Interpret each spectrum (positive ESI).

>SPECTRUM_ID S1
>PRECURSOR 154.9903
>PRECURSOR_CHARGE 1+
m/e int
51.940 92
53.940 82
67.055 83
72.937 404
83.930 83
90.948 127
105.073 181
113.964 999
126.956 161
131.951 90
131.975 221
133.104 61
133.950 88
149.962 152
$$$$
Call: Likely inorganic or metal-containing ion. RT 0.1 min.

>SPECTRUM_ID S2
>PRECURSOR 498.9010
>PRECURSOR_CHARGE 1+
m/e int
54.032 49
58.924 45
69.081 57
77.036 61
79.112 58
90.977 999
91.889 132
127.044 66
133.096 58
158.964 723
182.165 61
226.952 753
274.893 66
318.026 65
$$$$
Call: Probably not a sample metabolite as such: salt cluster ion, C7H3O10F6Na6+. RT 0.6 min.

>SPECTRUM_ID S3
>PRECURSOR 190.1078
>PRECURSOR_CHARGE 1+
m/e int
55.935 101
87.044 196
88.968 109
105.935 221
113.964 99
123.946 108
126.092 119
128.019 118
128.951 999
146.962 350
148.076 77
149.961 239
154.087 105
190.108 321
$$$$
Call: Best ion formula, uncertain: C8H16NO4+. This spectrum alone may not be enough to confirm it. Much of the strong signal is not assigned to this ion. RT 0.7 min.

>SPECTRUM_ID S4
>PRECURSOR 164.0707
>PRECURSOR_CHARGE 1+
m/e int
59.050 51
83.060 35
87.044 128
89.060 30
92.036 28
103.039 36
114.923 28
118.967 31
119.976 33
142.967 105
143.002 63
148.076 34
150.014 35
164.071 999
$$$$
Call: Ion formula C9H10NO2+; adduct and structure open. RT 0.7 min.

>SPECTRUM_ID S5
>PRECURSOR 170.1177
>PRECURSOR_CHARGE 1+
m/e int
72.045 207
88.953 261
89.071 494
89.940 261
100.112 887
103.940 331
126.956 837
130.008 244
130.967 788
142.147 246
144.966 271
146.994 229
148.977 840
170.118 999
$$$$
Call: Best ion formula, uncertain: C9H16NO2+. Much of the strong signal is not assigned to this ion. RT 0.7 min.

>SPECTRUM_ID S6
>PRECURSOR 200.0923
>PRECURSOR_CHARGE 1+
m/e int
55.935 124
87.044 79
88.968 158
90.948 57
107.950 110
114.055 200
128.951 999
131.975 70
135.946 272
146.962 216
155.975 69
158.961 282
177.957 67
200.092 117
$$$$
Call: Likely inorganic or metal-containing ion. RT 0.8 min.

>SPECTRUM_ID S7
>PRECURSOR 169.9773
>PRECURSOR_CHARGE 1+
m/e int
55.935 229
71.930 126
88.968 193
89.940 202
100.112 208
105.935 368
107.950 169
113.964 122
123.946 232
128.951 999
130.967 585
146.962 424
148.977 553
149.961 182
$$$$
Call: Likely inorganic or metal-containing ion. RT 0.9 min.

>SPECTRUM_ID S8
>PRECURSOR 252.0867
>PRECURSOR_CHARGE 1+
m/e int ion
51.934 51
84.973 64
87.044 430 C4H7O2+ (C8H7NO3 lost)
88.961 62
89.060 113 C4H9O2+ (C8H5NO3 lost)
90.977 157
104.102 71
157.160 66
175.063 190 C10H9NO2+•
176.071 99 C10H10NO2+ (C2H4O3 lost)
192.065 200 C10H10NO3+ (C2H4O2 lost)
193.074 170 C10H11NO3+•
252.087 999 C12H14NO5+ (precursor)
$$$$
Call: C12H14NO5+; most likely C12H13NO5 as [M+H]+. No structure assigned. RT 0.9 min.
Candidates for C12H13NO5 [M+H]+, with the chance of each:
- 0.35 5,6,7-Trimethoxy-1H-indole-2-carboxylic acid, COc1cc2cc(C(=O)O)[nH]c2c(OC)c1OC
- 0.03 4-[(4-methoxy-4-oxobutanoyl)amino]benzoic acid, COC(=O)CCC(=O)Nc1ccc(C(=O)O)cc1 (in silico)
- 0.62 none of these

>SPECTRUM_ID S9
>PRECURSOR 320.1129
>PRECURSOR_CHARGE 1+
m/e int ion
69.034 96 C4H5O+
75.930 42
115.892 50
123.140 44
165.054 98 C9H9O3+ (C7H9NO3 lost)
184.890 49
190.087 604 C11H12NO2+ (C5H6O4 lost)
191.090 55
192.066 154 C10H10NO3+ (C6H8O3 lost)
196.831 48
197.081 111 C10H13O4+ (C6H5NO2 lost)
288.087 114 C15H14NO5+ (CH4O lost)
302.058 45
320.113 999 C16H18NO6+ (precursor)
$$$$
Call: Best ion formula, uncertain: C16H18NO6+. RT 1.1 min.

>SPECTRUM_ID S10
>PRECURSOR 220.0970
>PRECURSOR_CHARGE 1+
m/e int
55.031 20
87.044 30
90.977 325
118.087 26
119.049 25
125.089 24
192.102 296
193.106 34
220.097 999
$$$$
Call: Best ion formula, uncertain: C12H14NO3+. RT 1.5 min.

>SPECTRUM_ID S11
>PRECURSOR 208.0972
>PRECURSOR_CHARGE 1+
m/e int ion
59.050 27 C3H7O+ (C8H7NO2 lost)
84.960 161
87.044 162 C4H7O2+ (C7H7NO lost)
89.060 23
125.987 43
151.039 30 C8H7O3+ (C3H7N lost)
162.091 102 C10H12NO+ (CH2O2 lost)
165.945 25
175.096 35
180.102 155 C10H14NO2+ (CO lost)
181.105 37
184.970 35
192.103 29
208.097 999 C11H14NO3+ (precursor)
$$$$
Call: Ion formula C11H14NO3+; adduct and structure open. This scan alone may not settle the call. RT 1.7 min.

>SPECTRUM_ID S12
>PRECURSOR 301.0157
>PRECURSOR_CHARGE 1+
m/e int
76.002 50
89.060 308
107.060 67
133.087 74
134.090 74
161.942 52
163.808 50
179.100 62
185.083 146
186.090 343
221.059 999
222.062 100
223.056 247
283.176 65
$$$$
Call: Tentative formulas, best first: C10H10ClN4O3S+ (50% of fragment height). Neutral losses: SO3 to 221.059. Small ions: 89.060 C4H9O2+. Commonly read as 89.060 (polyethylene glycol unit), though other structures fit. RT 2.0 min.

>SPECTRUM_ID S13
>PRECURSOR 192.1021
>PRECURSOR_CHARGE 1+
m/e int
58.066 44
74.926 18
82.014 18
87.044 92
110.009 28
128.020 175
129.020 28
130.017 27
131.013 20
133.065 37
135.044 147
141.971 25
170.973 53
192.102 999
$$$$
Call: Best ion formula, uncertain: C11H14NO2+. This scan alone may not settle the call. RT 2.5 min.

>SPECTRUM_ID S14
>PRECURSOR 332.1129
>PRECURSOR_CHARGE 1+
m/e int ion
128.954 47
149.060 54 C9H9O2+ (C8H9NO4 lost)
212.107 906 C14H14NO+ (C3H4O5 lost)
213.111 180
228.102 46 C14H14NO2+ (C3H4O4 lost)
238.086 509 C15H12NO2+ (C2H6O4 lost)
239.089 110
256.097 999 C15H14NO3+ (C2H4O3 lost)
257.100 151
282.076 97 C16H12NO4+ (CH6O2 lost)
288.123 389 C16H18NO4+ (CO2 lost)
289.127 82
300.087 43 C16H14NO5+ (CH4O lost)
332.113 97 C17H18NO6+ (precursor)
$$$$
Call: C17H18NO6+; most likely C17H17NO6 as [M+H]+. No structure assigned. RT 2.8 min.
Candidates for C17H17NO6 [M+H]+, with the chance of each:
- 0.14 COC(=O)c1ccccc1C1C(C(=O)O)=C(C)N=C(C)C1C(=O)O (in silico)
- 0.86 none of these

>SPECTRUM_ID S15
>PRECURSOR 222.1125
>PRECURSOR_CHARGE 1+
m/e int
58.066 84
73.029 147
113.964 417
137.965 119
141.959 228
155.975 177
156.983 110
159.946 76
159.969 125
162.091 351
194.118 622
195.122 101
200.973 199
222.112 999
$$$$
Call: Best ion formula, uncertain: C12H16NO3+. RT 3.0 min.

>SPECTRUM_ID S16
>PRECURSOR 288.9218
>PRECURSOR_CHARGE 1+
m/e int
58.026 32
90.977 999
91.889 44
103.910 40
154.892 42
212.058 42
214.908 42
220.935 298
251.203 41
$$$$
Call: Likely inorganic or metal-containing ion. RT 3.1 min.

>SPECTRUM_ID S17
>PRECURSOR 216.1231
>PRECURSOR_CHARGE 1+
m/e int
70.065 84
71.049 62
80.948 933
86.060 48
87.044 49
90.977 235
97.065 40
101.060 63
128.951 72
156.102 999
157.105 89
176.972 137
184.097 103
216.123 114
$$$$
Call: C10H18NO4+; most likely C10H17NO4 as [M+H]+. No structure assigned. Much of the strong signal is not assigned to this ion. RT 3.2 min.

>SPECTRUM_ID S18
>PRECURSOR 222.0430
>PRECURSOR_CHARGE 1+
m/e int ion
73.029 28
80.050 82 C5H6N+ (C5H3ClN2O lost)
107.060 137 C6H7N2+ (C4H2ClNO lost)
108.044 50 C6H6NO+ (C4H3ClN2 lost)
113.964 68
115.006 139 C4H4ClN2+ (C6H5NO lost)
141.959 63
155.975 32
158.071 34 C9H8N3+ (CHClO lost)
159.969 27
186.067 471 C10H8N3O+ (HCl lost)
187.075 175 C10H9N3O+•
200.973 26
222.043 999 C10H9ClN3O+ (precursor)
$$$$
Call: Best ion formula, uncertain: C10H9ClN3O+. RT 3.2 min.

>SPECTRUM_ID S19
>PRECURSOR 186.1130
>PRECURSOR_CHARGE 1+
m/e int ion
55.935 170
81.070 117 C6H9+ (C3H7NO3 lost)
84.960 110
105.935 198
109.065 130 C7H9O+ (C2H7NO2 lost)
116.952 118
119.975 124
123.081 110 C8H11O+ (CH5NO2 lost)
126.092 577
128.951 120
154.086 999 C8H12NO2+ (CH4O lost)
155.090 102
163.940 197
186.113 153 C9H16NO3+ (precursor)
$$$$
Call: Best ion formula, uncertain: C9H16NO3+. Another ion of the same compound would help confirm this. RT 3.3 min.

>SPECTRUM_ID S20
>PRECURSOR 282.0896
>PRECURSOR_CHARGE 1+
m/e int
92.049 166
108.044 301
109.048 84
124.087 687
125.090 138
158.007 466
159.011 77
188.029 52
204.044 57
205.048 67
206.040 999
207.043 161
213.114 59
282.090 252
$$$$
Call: Small ions: 124.087 C6H10N3+, 108.044 C6H6NO+, 92.049 C6H6N+. RT 3.5 min.

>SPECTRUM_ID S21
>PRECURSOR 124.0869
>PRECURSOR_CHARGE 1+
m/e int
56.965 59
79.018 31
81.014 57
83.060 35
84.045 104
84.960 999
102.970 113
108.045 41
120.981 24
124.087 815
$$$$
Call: Best ion formula, uncertain: C6H10N3+. This spectrum alone may not be enough to confirm it. Much of the strong signal is not assigned to this ion. RT 3.5 min.

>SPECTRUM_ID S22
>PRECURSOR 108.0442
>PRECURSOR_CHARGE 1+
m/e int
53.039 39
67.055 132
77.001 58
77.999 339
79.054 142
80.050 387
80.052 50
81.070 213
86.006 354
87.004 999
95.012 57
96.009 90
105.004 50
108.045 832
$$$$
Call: Best ion formula, uncertain: C6H6NO+. May be an in-source fragment. Much of the strong signal is not assigned to this ion. RT 3.6 min.

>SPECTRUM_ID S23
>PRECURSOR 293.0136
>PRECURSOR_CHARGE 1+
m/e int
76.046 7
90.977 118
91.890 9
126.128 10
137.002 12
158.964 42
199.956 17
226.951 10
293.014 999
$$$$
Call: Ion formula C9H10N4NaO2S2+; adduct and structure open. Another ion of the same compound would help confirm this. RT 3.6 min.

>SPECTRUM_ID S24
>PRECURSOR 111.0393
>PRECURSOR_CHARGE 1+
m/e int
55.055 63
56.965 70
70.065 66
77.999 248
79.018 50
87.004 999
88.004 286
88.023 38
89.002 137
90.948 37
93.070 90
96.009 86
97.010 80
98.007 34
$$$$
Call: Unknown. RT 3.7 min.

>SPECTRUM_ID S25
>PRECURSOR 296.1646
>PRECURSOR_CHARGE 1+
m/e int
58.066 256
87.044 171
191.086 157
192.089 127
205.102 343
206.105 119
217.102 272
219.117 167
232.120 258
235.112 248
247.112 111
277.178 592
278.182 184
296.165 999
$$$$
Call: Neutral losses: C3H9NO2 to 205.102. Small ions: 87.044 C4H7O2+, 58.066 C3H8N+. RT 3.8 min.

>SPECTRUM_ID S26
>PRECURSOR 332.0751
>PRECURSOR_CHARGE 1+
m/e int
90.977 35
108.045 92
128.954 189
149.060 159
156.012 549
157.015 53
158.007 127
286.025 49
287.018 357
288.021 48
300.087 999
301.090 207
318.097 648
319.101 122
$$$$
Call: Neutral losses: C2H7N to 287.018. Small ions: 108.045 C6H6NO+. RT 3.9 min.

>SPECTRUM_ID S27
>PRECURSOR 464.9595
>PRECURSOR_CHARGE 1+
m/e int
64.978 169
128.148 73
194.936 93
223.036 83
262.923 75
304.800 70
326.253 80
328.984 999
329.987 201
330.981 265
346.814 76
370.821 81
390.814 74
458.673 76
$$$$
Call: Likely inorganic or metal-containing ion. RT 3.9 min.

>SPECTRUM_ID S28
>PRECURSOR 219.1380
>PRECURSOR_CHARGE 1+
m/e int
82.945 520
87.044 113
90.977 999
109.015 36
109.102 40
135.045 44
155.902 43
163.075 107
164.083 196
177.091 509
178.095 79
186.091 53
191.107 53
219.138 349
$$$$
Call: C14H19O2+; most likely C14H18O2 as [M+H]+. No structure assigned. Much of the strong signal is not assigned to this ion. RT 4.0 min.

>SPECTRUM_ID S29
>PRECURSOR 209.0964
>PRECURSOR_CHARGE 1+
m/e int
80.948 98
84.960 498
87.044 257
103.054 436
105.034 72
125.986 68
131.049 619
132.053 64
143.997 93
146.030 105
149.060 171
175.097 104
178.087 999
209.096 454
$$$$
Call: C15H13O+; most likely C15H12O as [M+H]+. No structure assigned. Much of the strong signal is not assigned to this ion. RT 4.2 min.

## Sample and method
MS platform: Q Exactive
Study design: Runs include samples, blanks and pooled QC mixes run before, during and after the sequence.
Sample: method: start of sequence; run type: pooled QC
Study: Laboratory UC Berkeley Metabolomics
